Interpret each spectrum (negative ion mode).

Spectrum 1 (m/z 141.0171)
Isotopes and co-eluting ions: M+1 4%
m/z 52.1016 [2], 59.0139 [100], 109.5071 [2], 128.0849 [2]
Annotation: Best ion formula, uncertain: C4H6NaO4-. Another ion of the same compound would help confirm this. (p = 0.86). Eluted at 259 s. CE 77.
Annotated peaks: 59.0139 C2H3O2- (C2H3NaO2 lost)

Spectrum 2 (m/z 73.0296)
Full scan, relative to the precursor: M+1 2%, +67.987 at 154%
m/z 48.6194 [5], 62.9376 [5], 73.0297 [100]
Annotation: Composition C3H5O2-; not identified further. This scan alone may not settle the call. Eluted at 266 s. CE 77.

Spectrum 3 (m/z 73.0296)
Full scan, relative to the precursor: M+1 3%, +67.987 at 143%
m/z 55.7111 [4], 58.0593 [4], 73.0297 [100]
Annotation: Composition C3H5O2-; not identified further. This scan alone may not settle the call. Eluted at 263 s. CE 77.

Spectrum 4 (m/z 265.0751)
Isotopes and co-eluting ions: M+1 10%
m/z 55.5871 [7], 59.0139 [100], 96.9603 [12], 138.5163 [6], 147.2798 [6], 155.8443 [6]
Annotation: Best ion formula, uncertain: C10H17O6S-. (p = 0.62). Eluted at 264 s. CE 77.
Annotated peaks: 96.9603 HO4S- (C10H16O2 lost); 59.0139 C2H3O2-

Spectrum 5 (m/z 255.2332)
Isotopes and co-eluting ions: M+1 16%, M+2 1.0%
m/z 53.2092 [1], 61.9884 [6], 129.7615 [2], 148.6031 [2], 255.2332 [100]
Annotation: Composition C16H31O2-; not identified further. This scan alone may not settle the call. Eluted at 261 s. CE 77.

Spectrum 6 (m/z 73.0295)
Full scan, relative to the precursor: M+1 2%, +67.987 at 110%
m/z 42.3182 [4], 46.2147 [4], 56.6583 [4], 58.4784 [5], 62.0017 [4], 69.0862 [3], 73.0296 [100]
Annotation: Composition C3H5O2-; not identified further. This scan alone may not settle the call. Eluted at 259 s. CE 77.

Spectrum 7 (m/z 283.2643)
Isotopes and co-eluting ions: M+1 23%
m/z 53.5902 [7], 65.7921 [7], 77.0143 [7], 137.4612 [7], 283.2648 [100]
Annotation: Composition C18H35O2-; not identified further. This scan alone may not settle the call. Eluted at 265 s. CE 77.

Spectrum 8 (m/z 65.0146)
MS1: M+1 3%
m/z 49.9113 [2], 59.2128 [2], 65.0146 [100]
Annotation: Composition C3HN2-; not identified further. Another ion of the same compound would help confirm this. Eluted at 266 s. CE 77.

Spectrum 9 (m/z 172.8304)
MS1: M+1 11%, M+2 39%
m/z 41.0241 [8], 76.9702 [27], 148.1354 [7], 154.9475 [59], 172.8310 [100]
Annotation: Reads as inorganic or metal-containing ion. (p = 0.65). Eluted at 260 s. CE 77.

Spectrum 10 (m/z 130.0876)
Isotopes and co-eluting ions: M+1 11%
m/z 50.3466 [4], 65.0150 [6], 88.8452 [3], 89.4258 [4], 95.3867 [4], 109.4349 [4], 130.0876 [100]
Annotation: Composition C6H12NO2-; not identified further. This scan alone may not settle the call. Eluted at 262 s. CE 77.

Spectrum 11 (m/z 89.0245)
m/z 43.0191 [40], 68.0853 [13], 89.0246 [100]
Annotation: Composition C3H5O3-; not identified further. This scan alone may not settle the call. (p = 0.98). Eluted at 262 s. CE 77.
Annotated peaks: 89.0246 C3H5O3- (precursor); 43.0191 C2H3O- (CH2O2 lost)

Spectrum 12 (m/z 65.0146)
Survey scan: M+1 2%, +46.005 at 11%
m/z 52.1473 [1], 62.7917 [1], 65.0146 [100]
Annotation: Best ion formula, uncertain: C3HN2-. This scan alone may not settle the call. Eluted at 259 s. CE 77.

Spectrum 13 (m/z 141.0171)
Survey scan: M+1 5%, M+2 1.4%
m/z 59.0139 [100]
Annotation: Best ion formula, uncertain: C4H6NaO4-. Another ion of the same compound would help confirm this. (p = 0.89). Eluted at 263 s. CE 77.
Annotated peaks: 59.0139 C2H3O2- (C2H3NaO2 lost)

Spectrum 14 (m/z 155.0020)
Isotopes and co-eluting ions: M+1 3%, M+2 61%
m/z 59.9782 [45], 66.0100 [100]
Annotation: Best ion formula, uncertain: C3H7O5S-. This scan alone may not settle the call. Eluted at 261 s. CE 77.

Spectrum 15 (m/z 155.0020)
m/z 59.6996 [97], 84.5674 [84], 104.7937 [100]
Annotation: Best ion formula, uncertain: C3H7O5S-. This scan alone may not settle the call. Much of the strong signal is not assigned to this ion. Eluted at 265 s. CE 77.

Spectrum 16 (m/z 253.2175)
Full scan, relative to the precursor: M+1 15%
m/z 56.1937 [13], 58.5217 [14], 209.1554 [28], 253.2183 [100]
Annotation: C16H29O2-; most likely C16H30O2 as [M-H]-. No structure assigned. This scan alone may not settle the call. (p = 0.73). Eluted at 258 s. CE 77.
Annotated peaks: 253.2183 C16H29O2- (precursor); 209.1554 C13H21O2- (C3H8 lost)

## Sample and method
Instrument: Thermo Orbitrap Exploris 240
Preparation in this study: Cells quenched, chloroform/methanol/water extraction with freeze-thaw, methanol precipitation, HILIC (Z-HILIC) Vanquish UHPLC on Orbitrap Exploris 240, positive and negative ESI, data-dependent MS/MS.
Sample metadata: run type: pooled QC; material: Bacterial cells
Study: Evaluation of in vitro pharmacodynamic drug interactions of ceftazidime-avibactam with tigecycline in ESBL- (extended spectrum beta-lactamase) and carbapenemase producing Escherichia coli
